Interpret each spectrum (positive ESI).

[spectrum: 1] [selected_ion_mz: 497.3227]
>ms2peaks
95.083[6]
97.102[5] (C7H13+)
98.986[13]
119.086[5] (C9H11+)
155.009[100] (C3H8O5P+)
173.020[36] (C3H10O6P+)
229.045[50] (C6H14O7P+)
325.318[6]
423.286[9] (C21H44O6P+ (loss of C3H6O2))
479.350[7]
494.299[6]
495.297[6]
495.333[5]
497.322[79] (C24H50O8P+ (precursor))
-> Probably LPG O-18:1, C24H49O8P, as [M+H]+. Retention 567 s.

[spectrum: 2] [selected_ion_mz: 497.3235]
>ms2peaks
77.052[4]
83.087[6]
98.983[16] (H4O4P+)
137.060[4] (C8H9O2+)
140.070[10]
141.077[4]
155.010[86] (C3H8O5P+)
156.009[4]
173.021[20] (C3H10O6P+)
229.045[50] (C6H14O7P+)
230.048[4]
423.285[14] (C21H44O6P+ (loss of C3H6O2))
495.315[7]
497.322[100] (C24H50O8P+ (precursor))
-> Probably LPG O-18:1, C24H49O8P, as [M+H]+. Retention 566 s.

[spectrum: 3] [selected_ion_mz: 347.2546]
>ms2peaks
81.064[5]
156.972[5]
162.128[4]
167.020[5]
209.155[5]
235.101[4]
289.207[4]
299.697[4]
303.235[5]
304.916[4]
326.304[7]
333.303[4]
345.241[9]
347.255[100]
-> Ion formula probably C22H35O3+. This scan alone may not settle the call. Retention 567 s.

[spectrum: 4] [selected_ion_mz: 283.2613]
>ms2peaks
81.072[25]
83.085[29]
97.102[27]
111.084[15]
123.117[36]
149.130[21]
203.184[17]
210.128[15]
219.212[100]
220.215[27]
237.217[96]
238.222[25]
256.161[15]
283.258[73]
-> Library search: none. No formula scored well. Fragments with one fitting formula: 123.117 C9H15+, 97.102 C7H13+, 83.085 C6H11+. Retention 566 s.

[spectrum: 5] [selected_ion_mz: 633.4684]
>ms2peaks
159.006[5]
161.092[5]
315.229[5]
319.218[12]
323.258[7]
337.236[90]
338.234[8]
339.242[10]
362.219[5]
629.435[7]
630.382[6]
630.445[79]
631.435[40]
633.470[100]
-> Ion formula probably C36H66NaO7+. This scan alone may not settle the call. Retention 568 s.

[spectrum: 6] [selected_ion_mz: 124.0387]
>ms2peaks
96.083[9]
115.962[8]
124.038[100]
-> Ion formula probably C6H6NO2+. This scan alone may not settle the call. Retention 573 s.

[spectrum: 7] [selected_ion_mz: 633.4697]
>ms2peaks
166.053[2]
216.059[3]
274.854[2]
319.222[9] (C18H32NaO3+)
337.233[66]
338.232[9]
404.272[2]
501.225[2]
535.292[2]
629.459[2]
630.437[7]
631.389[4]
631.436[4]
633.468[100] (C36H66NaO7+ (precursor))
-> Ion formula probably C36H66NaO7+. Retention 566 s.
Ranked candidates for C36H66O7 [M+Na]+: CCCCCC=CCC(O)C(O)CCCCCCCC(=O)OC(CCCCCCCC(=O)O)C(O)CC=CCCCCC (in silico): 0.06; CCCCCC=CCC(O)C(O)CCCCCCCC(=O)OC(CC=CCCCCC)C(O)CCCCCCCC(=O)O (in silico): 0.03; CCCCCCC(O)CC=CCCCCCCC(O)C(=O)OC(CCCCCCC=CCC(O)CCCCCC)C(=O)O (in silico): 0.03; other: 0.88

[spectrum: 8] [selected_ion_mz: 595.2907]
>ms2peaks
433.203[2]
435.255[2]
447.212[4] (C28H31O5+)
448.221[3] (C26H30N3O4+)
462.241[3] (C32H32NO2+)
463.248[2] (C30H31N4O+)
507.238[2] (C31H31N4O3+ (loss of C4H8O2))
520.245[2] (C34H34NO4+ (loss of CH5N3O))
521.250[2] (C32H33N4O3+ (loss of C3H6O2))
535.270[11] (C33H35N4O3+ (loss of C2H4O2))
536.273[4]
580.265[3]
581.271[2] (C34H37N4O5+ (loss of CH2))
595.290[100] (C35H39N4O5+ (precursor))
-> Ion formula probably C35H39N4O5+. This scan alone may not settle the call. Retention 571 s.

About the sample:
Organism or sample type: Mus musculus
Mass spectrometer: maXis
Study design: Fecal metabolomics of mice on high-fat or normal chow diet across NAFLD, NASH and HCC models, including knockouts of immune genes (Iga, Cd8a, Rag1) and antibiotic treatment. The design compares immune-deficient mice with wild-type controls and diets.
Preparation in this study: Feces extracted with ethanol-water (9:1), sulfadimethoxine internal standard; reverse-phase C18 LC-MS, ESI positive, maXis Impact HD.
Material: feces
Antibiotics: none
Time: 2 months
Strain: C57Bl/6
Extract: ethanol-water (9:1)
Treatment: normal chow diet
Method: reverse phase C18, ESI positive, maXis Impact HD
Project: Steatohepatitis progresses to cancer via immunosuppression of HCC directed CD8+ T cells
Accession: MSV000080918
